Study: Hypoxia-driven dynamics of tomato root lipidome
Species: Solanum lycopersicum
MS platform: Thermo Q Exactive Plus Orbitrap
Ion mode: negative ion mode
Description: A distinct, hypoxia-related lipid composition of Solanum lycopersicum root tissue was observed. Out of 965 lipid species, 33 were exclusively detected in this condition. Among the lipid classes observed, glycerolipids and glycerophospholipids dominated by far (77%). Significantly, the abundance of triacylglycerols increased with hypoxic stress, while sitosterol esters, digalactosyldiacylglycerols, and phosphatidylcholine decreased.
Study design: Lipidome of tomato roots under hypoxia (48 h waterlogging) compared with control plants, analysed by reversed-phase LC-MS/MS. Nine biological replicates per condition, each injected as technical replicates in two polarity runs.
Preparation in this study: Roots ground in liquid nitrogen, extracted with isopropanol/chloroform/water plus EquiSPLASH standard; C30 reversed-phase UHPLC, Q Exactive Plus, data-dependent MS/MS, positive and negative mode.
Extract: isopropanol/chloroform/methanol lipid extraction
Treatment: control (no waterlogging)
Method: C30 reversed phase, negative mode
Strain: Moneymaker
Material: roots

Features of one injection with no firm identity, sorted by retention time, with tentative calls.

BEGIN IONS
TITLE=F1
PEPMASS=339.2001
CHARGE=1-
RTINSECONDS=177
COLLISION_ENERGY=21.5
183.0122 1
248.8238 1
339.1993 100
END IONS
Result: Likely formula C19H32O3S ([M-H]-, ion C19H31O3S-).

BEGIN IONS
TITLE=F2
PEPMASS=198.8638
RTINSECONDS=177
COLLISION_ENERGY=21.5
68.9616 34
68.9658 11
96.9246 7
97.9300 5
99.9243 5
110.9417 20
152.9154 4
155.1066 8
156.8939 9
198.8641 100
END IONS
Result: Reads as inorganic or metal-containing ion. The spectrum may be mixed.

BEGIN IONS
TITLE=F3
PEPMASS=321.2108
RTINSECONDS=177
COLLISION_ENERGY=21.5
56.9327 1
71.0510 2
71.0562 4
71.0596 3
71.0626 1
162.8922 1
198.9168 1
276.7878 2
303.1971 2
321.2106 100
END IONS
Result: Ion formula probably C16H33O4S-. A better scan would help confirm this.

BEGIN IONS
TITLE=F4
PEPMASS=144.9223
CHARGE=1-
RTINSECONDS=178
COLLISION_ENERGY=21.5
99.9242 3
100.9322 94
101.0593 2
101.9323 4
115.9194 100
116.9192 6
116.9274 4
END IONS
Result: Reads as inorganic or metal-containing ion.

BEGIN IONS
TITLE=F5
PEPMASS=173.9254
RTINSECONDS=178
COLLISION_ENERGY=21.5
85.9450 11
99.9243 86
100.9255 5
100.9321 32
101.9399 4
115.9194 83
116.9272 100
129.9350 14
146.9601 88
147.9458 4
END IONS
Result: Reads as inorganic or metal-containing ion.

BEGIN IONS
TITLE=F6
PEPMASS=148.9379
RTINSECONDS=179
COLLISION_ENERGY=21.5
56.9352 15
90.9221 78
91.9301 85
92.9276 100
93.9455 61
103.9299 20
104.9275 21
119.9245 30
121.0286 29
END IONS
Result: Reads as inorganic or metal-containing ion. The spectrum may be mixed.

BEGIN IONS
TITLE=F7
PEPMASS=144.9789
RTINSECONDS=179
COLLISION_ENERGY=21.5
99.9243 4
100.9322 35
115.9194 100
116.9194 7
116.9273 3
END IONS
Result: Reads as inorganic or metal-containing ion. The spectrum may be mixed.

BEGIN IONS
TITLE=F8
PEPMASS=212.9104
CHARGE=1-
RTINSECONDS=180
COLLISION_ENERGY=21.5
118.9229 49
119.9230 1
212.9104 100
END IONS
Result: Reads as inorganic or metal-containing ion.
